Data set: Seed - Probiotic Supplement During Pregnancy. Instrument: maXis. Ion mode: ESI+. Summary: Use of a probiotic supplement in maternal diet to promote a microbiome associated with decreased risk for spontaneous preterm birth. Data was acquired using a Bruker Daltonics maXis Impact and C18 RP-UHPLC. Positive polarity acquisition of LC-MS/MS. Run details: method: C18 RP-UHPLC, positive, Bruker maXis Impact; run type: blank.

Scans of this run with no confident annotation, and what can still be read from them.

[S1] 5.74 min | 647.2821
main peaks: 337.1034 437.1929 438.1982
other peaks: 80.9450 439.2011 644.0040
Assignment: Candidate ion formulas, none certain: C30H48O13P+ (83% of fragment height); C35H44NaO10+ (83% of fragment height). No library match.

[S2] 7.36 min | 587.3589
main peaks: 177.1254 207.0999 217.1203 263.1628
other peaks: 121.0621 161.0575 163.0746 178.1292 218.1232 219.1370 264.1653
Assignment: The ion is C34H51O8+. This scan alone may not settle the call. Much of the strong signal is not assigned to this ion.

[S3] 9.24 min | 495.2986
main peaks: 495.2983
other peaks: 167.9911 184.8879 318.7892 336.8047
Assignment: The ion is C29H45NaO3P+. Another ion of the same compound would help confirm this.

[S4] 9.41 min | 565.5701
main peaks: 281.2949 [C18H37N2+] 282.2782 [C18H36NO+] 283.2820 309.3257 [C20H41N2+] 310.3076 [C20H40NO+] 311.3158 327.3373 [C20H43N2O+]
other peaks: 184.8878 282.8993 299.3046 [C18H39N2O+] 300.3083 312.3149 328.3370
Assignment: Likely N-[2-(hexadecanoylamino)ethyl]octadecanamide, CCCCCCCCCCCCCCCCCC(=O)NCCNC(=O)CCCCCCCCCCCCCCC or a close isomer (C36H72N2O2, [M+H]+). Class: Fatty Acyls. Estimated probability 0.73.
Candidates for C36H72N2O2 [M+H]+, with the chance of each: N-[2-(hexadecanoylamino)ethyl]octadecanamide, CCCCCCCCCCCCCCCCCC(=O)NCCNC(=O)CCCCCCCCCCCCCCC (0.73) | not listed (0.27)

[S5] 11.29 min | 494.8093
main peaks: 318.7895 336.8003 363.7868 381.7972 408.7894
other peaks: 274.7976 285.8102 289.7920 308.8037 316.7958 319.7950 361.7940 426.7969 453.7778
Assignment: Likely inorganic or metal-containing ion. Estimated probability 0.80.
